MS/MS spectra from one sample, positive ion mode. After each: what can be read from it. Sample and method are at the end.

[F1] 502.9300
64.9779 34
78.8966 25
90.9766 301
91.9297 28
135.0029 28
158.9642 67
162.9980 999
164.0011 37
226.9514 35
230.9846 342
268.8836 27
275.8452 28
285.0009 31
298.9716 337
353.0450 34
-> Reads as inorganic or metal-containing ion. Observed at 453 s.

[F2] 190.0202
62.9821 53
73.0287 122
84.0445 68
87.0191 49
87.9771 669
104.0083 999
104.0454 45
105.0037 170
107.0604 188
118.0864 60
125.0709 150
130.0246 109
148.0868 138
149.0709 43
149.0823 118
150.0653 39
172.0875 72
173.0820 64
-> Not annotated. Observed at 317 s.

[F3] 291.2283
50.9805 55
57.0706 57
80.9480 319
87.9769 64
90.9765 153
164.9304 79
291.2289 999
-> Best ion formula, uncertain: C17H32NaO2+. This ion alone may not settle the call. Observed at 262 s.

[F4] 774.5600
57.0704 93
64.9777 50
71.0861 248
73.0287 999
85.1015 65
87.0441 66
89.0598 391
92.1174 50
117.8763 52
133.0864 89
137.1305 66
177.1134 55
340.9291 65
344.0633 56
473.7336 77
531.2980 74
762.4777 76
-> Best ion formula, uncertain: C38H80NO14+. Observed at 302 s.
Ranked candidates for C38H76O14 [M+NH4]+: CCCCCCCCCCCCCOCCOCCOCCOCCOCCOCCOCCOCCOCCOCCOCCOCCOC=O (in silico) 0.08 | CCCCCCCCCCCCCOCCOCCOCCOCCOCCOCCOCCOCCOCCOCCOCCOCCC(=O)O 0.04 | other 0.88

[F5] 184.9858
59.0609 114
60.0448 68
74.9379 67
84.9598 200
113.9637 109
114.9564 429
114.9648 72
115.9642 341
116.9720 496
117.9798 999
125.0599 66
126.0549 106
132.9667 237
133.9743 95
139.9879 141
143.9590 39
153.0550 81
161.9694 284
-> Reads as inorganic or metal-containing ion. Observed at 279 s.

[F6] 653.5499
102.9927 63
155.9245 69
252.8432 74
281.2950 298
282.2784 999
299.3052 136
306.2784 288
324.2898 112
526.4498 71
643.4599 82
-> Ion C38H73N2O6+, likely [M+H]+ of C38H72N2O6; structure open. Observed at 356 s.

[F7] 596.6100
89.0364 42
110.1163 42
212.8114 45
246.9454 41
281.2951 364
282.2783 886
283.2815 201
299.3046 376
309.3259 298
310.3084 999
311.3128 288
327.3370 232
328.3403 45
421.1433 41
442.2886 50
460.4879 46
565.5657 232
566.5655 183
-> Best ion formula, uncertain: C37H78N3O2+. Observed at 381 s.

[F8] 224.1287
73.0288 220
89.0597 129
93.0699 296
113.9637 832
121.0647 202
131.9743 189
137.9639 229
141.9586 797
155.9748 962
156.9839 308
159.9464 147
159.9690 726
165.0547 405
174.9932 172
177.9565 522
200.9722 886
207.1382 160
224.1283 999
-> Best ion formula, uncertain: C12H18NO3+. A better scan would help confirm this. Much of the strong signal is not assigned to this ion. Observed at 491 s.

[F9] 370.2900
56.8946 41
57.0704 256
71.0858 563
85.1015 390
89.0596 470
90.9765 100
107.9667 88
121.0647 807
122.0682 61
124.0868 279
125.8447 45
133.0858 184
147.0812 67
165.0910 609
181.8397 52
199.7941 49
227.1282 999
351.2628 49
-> Low-mass fragments fit 89.0596 C4H9O2+, 85.1015 C6H13+, 71.0858 C5H11+, 57.0704 C4H9+. Observed at 272 s.

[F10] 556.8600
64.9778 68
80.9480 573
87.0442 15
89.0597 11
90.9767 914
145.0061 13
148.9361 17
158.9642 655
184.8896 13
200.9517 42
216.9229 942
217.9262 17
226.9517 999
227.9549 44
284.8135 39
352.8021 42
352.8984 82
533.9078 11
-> Reads as inorganic or metal-containing ion. Observed at 461 s.

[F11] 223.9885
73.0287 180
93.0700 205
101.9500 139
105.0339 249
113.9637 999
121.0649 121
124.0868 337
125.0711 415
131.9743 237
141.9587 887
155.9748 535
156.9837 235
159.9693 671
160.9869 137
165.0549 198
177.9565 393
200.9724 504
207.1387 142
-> Reads as inorganic or metal-containing ion. Observed at 260 s.

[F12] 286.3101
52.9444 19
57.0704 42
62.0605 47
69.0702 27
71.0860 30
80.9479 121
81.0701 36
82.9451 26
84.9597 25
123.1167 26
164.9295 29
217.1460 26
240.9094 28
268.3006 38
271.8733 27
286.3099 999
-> Best ion formula, uncertain: C18H40NO+. Observed at 250 s.

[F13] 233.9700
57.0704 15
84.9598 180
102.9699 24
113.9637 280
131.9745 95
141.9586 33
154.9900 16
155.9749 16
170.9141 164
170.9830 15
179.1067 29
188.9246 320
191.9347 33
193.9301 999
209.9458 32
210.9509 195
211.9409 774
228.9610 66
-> Reads as inorganic or metal-containing ion. Observed at 470 s.

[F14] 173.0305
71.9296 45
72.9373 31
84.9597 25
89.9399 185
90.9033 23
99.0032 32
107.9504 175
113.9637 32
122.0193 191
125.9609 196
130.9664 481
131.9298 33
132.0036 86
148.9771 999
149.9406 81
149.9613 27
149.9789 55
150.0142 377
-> Reads as inorganic or metal-containing ion. Observed at 473 s.

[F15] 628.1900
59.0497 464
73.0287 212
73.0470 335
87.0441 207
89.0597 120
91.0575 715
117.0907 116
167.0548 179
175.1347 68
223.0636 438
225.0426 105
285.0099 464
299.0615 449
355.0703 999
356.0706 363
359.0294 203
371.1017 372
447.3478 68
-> Reads as siloxane background ion. Observed at 332 s.

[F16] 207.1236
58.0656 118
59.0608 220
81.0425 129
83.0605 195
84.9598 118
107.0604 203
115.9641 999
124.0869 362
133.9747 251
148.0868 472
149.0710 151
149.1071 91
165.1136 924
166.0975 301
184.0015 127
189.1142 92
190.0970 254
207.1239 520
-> The ion is C10H15N4O+. Observed at 463 s.

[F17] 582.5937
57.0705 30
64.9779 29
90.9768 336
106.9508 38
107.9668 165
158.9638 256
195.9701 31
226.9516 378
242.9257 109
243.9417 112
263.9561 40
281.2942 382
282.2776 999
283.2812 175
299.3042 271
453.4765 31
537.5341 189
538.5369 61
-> Tentatively N-[2-(hexadecanoylamino)ethyl]octadecanamide, CCCCCCCCCCCCCCCCCC(=O)NCCNC(=O)CCCCCCCCCCCCCCC or a related isomer (C36H72N2O2, [M+NH4]+). Observed at 445 s.
Ranked candidates for C36H72N2O2 [M+NH4]+: N-[2-(hexadecanoylamino)ethyl]octadecanamide, CCCCCCCCCCCCCCCCCC(=O)NCCNC(=O)CCCCCCCCCCCCCCC 0.41 | other 0.59

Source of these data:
Organism: Homo sapiens
Mass spectrometer: Q Exactive
Run type: standard
Method: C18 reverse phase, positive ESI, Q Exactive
Extract: ethanol-water (9:1)
Tags: SEED, untargeted metabolomics, fecal
MassIVE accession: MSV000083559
